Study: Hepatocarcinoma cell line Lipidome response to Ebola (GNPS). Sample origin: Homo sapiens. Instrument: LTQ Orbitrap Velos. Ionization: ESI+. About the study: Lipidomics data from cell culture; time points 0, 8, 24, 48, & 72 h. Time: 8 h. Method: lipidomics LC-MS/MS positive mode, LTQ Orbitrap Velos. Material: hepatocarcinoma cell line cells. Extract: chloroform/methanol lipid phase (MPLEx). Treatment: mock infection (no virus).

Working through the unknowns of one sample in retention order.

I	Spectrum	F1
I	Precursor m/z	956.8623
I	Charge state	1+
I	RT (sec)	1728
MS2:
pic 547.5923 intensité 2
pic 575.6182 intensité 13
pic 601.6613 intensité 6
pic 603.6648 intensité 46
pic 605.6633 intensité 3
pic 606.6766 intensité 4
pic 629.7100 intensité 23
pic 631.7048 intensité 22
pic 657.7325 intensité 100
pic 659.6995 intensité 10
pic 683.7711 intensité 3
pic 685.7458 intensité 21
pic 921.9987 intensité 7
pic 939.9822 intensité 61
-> Composition C61H114NO6+; not identified further. This scan alone may not settle the call.

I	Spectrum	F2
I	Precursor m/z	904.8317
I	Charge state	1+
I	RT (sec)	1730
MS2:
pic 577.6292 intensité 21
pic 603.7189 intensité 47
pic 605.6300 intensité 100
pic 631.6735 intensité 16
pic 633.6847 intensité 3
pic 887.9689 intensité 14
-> Best ion formula, uncertain: C57H110NO6+.

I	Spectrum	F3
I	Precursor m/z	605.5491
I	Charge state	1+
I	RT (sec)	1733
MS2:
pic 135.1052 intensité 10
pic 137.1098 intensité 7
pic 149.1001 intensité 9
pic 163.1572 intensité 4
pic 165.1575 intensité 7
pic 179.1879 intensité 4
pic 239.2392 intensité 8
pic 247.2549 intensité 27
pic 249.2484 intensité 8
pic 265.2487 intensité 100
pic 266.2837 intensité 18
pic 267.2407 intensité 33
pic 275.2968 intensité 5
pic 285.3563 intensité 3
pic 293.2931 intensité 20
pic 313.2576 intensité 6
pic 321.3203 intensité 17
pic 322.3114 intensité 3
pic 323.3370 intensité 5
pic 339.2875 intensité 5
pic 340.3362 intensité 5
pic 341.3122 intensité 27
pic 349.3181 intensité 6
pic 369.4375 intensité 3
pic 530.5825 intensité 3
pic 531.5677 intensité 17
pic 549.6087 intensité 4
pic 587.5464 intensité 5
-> Best ion formula, uncertain: C39H73O4+. This scan alone may not settle the call.

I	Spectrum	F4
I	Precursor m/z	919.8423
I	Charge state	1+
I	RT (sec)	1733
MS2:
pic 95.0853 intensité 22 (C7H11+)
pic 97.1010 intensité 11 (C7H13+)
pic 109.1011 intensité 21 (C8H13+)
pic 110.1040 intensité 5
pic 111.1168 intensité 6 (C8H15+)
pic 121.1012 intensité 9 (C9H13+)
pic 123.1173 intensité 11 (C9H15+)
pic 135.1172 intensité 8 (C10H15+)
pic 136.8494 intensité 3
pic 137.1329 intensité 6 (C10H17+)
pic 149.1336 intensité 4 (C11H17+)
pic 154.1776 intensité 4
pic 206.9260 intensité 3
pic 265.2526 intensité 15 (C18H33O+)
pic 266.2556 intensité 6
pic 293.2819 intensité 6
pic 364.2152 intensité 3
pic 522.3564 intensité 4
pic 564.5034 intensité 5
pic 591.5341 intensité 27 (C38H71O4+)
pic 592.5388 intensité 44
pic 603.5360 intensité 19 (C39H71O4+)
pic 604.5372 intensité 26
pic 619.5667 intensité 49 (C40H75O4+)
pic 620.5704 intensité 100
pic 631.5638 intensité 21 (C36H75N2O6+)
pic 632.5703 intensité 33
pic 715.8383 intensité 4
-> Best ion formula, uncertain: C57H111N2O6+. This ion alone may not settle the call.

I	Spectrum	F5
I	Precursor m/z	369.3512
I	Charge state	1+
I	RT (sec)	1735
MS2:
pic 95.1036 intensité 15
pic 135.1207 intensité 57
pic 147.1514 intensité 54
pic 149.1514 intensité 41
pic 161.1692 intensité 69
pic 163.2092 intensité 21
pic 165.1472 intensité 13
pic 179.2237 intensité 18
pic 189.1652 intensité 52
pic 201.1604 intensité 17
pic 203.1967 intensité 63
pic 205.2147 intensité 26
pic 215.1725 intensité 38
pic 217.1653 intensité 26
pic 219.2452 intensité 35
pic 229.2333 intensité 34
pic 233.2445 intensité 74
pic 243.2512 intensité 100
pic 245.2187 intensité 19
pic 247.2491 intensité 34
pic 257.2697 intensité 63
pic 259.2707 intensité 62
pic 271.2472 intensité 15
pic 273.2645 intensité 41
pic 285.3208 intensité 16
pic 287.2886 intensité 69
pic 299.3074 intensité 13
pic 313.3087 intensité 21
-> Best ion formula, uncertain: C27H45+. This scan alone may not settle the call. Much of the strong signal is not assigned to this ion.

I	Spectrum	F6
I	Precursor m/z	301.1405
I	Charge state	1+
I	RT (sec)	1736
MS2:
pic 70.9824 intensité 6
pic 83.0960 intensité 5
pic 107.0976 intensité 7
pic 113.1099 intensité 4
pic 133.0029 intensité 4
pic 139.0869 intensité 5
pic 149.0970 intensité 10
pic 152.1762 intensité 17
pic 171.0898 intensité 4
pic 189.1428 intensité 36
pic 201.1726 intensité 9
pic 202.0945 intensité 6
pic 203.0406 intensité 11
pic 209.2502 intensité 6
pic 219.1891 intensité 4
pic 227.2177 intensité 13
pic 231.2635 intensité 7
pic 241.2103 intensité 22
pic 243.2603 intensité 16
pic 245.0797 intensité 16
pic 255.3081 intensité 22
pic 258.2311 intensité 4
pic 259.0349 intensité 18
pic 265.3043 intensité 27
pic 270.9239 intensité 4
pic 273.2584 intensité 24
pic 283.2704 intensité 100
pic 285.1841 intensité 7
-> Best ion formula, uncertain: C16H22NaO4+. Much of the strong signal is not assigned to this ion.

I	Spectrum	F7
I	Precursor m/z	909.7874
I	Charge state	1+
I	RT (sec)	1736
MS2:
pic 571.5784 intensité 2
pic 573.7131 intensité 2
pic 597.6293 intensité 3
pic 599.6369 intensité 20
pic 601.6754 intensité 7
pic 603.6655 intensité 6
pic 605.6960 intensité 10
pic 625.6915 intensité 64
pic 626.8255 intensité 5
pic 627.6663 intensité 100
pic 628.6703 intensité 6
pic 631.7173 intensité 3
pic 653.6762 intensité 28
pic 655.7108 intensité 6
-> Composition C57H106NaO6+; not identified further. This scan alone may not settle the call.

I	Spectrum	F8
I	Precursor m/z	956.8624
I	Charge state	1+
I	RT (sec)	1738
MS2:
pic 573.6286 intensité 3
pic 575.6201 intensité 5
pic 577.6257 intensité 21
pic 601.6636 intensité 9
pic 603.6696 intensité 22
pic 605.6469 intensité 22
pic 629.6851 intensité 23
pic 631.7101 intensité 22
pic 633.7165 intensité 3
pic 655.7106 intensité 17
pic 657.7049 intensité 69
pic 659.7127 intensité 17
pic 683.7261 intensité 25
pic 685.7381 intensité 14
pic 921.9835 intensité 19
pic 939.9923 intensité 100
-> Best ion formula, uncertain: C61H114NO6+. This scan alone may not settle the call.

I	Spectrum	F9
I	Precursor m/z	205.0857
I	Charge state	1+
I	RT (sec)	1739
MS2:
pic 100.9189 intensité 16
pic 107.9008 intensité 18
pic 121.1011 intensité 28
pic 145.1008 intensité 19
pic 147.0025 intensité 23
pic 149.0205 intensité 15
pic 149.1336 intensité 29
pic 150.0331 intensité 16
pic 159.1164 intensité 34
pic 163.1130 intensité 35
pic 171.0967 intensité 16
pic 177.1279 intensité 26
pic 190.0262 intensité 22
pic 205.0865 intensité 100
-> Composition C12H13O3+; not identified further. This scan alone may not settle the call.

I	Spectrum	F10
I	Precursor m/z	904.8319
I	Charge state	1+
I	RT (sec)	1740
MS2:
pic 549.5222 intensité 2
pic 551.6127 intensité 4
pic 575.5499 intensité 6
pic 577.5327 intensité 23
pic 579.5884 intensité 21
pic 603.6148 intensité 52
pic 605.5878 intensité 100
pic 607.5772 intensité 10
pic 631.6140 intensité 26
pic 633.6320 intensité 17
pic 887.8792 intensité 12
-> Ion C57H110NO6+, likely [M+NH4]+ of C57H106O6; structure open.

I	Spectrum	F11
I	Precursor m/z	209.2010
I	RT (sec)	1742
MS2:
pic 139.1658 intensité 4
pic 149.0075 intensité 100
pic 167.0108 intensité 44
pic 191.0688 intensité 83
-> Likely siloxane background ion. This scan alone may not settle the call.

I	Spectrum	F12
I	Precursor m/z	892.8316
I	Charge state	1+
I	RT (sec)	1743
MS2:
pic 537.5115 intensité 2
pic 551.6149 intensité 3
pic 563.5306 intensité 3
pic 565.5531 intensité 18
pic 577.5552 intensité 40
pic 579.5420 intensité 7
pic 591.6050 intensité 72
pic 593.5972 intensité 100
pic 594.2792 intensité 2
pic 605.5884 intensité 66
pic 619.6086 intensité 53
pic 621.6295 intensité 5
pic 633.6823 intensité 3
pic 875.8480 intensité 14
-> Best ion formula, uncertain: C56H110NO6+. This scan alone may not settle the call.

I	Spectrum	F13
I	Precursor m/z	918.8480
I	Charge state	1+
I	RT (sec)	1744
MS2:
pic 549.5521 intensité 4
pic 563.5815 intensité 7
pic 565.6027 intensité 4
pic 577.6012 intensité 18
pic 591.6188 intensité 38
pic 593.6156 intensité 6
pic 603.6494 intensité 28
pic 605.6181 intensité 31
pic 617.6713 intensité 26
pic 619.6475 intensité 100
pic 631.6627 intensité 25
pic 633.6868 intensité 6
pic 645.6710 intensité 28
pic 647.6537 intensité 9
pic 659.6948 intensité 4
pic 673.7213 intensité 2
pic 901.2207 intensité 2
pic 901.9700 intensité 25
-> Best ion formula, uncertain: C58H112NO6+.

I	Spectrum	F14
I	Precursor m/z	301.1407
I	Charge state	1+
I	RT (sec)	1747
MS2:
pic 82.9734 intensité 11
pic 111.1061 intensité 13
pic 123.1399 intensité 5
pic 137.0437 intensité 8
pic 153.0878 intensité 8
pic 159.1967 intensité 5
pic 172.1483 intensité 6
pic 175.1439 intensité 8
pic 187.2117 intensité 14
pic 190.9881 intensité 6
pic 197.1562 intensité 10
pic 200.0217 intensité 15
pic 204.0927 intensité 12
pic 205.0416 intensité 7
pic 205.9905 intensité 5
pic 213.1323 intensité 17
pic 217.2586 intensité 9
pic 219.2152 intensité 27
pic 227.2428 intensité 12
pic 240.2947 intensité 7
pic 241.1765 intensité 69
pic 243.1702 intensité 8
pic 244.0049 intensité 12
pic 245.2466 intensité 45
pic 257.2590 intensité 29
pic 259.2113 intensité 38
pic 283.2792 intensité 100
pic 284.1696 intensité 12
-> Composition C16H22NaO4+; not identified further. This ion alone may not settle the call. Much of the strong signal is not assigned to this ion.

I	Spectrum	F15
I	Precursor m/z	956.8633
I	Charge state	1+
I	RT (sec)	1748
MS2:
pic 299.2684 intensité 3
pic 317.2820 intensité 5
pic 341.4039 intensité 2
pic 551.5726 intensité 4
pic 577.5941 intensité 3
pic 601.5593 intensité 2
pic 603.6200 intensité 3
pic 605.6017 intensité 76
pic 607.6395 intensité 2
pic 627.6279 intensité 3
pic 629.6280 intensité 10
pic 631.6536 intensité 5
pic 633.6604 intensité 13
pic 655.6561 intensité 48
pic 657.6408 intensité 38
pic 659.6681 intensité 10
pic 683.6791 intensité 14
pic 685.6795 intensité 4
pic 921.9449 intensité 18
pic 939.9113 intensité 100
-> Composition C61H114NO6+; not identified further.

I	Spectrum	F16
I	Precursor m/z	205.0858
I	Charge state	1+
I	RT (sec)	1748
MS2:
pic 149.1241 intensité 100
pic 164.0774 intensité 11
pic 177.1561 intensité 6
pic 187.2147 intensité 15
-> Best ion formula, uncertain: C12H13O3+. Much of the strong signal is not assigned to this ion.

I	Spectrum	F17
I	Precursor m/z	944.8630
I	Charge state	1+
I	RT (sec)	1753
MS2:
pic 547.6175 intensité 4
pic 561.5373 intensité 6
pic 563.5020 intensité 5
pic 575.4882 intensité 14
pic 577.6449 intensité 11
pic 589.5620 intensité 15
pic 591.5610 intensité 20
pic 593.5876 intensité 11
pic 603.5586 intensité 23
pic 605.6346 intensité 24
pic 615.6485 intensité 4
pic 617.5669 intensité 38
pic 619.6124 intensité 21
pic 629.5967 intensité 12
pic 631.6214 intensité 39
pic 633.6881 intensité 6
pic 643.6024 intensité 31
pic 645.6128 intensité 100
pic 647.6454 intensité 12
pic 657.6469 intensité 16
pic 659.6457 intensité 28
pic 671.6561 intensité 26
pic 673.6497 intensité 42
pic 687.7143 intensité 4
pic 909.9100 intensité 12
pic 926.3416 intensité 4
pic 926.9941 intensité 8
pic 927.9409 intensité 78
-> Best ion formula, uncertain: C60H114NO6+.

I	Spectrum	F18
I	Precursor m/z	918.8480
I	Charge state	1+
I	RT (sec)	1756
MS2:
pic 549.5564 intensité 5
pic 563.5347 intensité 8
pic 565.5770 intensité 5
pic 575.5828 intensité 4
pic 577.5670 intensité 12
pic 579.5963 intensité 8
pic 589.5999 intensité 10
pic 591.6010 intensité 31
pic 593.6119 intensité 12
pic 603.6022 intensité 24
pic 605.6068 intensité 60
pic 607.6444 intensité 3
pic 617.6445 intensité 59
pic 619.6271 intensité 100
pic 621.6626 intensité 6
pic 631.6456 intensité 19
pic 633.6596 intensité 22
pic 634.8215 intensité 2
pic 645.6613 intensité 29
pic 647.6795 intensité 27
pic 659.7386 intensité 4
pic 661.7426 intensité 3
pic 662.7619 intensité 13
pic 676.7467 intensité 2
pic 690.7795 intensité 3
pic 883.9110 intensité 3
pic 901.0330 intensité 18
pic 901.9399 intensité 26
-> Best ion formula, uncertain: C58H112NO6+.

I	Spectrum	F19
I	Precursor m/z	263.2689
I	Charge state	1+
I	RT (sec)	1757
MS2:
pic 104.9922 intensité 11
pic 132.1385 intensité 100 (C7H18NO+ (C7H17NO lost))
pic 245.2269 intensité 2
-> Best ion formula, uncertain: C14H35N2O2+.
